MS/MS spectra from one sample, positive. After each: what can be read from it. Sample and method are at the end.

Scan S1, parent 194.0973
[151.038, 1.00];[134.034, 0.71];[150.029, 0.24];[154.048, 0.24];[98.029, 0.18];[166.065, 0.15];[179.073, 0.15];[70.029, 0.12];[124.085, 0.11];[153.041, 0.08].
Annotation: Losses from the precursor: C2H4 to 166.065. No confident formula. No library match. Elutes at 4.4 min.

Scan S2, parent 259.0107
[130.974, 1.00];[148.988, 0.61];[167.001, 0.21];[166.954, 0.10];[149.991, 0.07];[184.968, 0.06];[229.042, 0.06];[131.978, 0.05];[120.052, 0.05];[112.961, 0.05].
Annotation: Likely inorganic or metal-containing ion. A better scan would help confirm this. Elutes at 4.5 min.

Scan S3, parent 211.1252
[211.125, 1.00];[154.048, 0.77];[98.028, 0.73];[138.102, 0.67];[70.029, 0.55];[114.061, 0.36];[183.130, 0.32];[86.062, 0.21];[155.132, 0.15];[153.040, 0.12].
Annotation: Losses from the precursor: CO to 183.130. No confident formula. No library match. Elutes at 4.5 min.

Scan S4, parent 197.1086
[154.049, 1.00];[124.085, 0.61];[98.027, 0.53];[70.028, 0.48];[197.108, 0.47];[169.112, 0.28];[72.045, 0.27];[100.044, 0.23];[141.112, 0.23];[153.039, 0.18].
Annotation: Losses from the precursor: CO to 169.112. No confident formula. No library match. Elutes at 4.6 min.

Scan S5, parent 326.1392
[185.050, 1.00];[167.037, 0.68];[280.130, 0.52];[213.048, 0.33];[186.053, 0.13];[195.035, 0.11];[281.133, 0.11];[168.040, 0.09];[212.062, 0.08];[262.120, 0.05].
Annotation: Ion C19H20NO4+, likely [M+H]+ of C19H19NO4; structure open. Some main peaks are unassigned, so the spectrum may be mixed. Elutes at 4.6 min.

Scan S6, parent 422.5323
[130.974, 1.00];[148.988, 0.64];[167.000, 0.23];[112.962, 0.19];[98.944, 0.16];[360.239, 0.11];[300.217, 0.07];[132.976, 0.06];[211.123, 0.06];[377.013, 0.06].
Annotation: Likely inorganic or metal-containing ion. Elutes at 5.0 min.

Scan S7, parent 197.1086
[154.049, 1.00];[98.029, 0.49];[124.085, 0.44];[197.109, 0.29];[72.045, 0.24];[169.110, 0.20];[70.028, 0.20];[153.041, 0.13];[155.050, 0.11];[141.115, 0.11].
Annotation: No confident formula. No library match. Elutes at 5.2 min.

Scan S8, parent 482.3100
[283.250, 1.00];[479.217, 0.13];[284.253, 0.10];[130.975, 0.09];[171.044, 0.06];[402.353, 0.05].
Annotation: Tentative formulas, best first: C30H44NO2S+ (score 0.10, explains 64%). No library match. Elutes at 5.3 min.

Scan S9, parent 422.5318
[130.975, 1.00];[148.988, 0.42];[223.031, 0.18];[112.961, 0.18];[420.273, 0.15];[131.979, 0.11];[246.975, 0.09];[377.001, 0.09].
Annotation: Likely inorganic or metal-containing ion. A better scan would help confirm this. Elutes at 5.5 min.

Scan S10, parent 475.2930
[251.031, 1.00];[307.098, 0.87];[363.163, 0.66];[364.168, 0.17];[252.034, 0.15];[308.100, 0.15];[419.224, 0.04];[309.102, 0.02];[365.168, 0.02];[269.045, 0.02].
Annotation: Best ion formula, uncertain: C26H35N8O+. Another ion of the same compound would help confirm this. Some main peaks are unassigned, so the spectrum may be mixed. Elutes at 5.7 min.

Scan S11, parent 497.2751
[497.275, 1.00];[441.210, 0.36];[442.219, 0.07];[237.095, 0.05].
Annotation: Best ion formula, uncertain: C26H34N8NaO+. A better scan would help confirm this. Elutes at 5.9 min.

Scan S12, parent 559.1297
[559.128, 1.00] (C26H25ClN6NaO3S+ (precursor));[227.024, 0.04];[360.181, 0.03] (C21H22N5O+);[171.041, 0.03];[286.997, 0.03];[223.044, 0.03];[299.051, 0.03];[225.027, 0.03];[357.070, 0.02];[91.028, 0.02] (C3H4N2Na+).
Annotation: Best ion formula, uncertain: C26H25ClN6NaO3S+. A better scan would help confirm this. Elutes at 6.2 min.
Possible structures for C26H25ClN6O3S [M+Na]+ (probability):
8% N#CCCN(C1CCCC1)S(=O)(=O)c1ccc(Nc2ncc3c(n2)-c2ccc(Cl)cc2NC(=O)C3)cc1
3% [C-]#[N+]CCN(C1CCCC1)S(=O)(=O)c1ccc(Nc2ncc3c(n2)-c2ccc(Cl)cc2NC(=O)C3)cc1
89% something else

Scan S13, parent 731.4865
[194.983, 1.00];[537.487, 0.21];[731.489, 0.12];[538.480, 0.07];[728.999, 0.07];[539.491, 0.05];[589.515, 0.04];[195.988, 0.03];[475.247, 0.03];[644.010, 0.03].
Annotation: Best ion formula, uncertain: C37H73NaO10P+. Another ion of the same compound would help confirm this. Elutes at 6.7 min.

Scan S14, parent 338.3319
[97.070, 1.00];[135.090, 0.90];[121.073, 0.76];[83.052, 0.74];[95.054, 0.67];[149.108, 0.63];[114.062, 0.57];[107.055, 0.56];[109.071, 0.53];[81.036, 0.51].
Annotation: No confident formula. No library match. Elutes at 6.8 min.

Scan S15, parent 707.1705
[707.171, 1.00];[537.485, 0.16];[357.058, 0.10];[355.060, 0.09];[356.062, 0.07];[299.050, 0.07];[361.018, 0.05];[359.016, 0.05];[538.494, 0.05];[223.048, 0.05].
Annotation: No confident formula. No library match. Elutes at 6.9 min.

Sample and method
Species: Staphylococcus sp.
Acquired on: impact HD
Study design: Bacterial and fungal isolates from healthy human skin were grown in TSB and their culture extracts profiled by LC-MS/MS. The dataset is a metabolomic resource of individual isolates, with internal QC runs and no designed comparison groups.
Material: culture extract of skin isolate
Medium: TSB
Extract: SPE HLB, 100% MeOH elution
Setting: human skin isolate
Project: Human Skin Microbiome Isolates
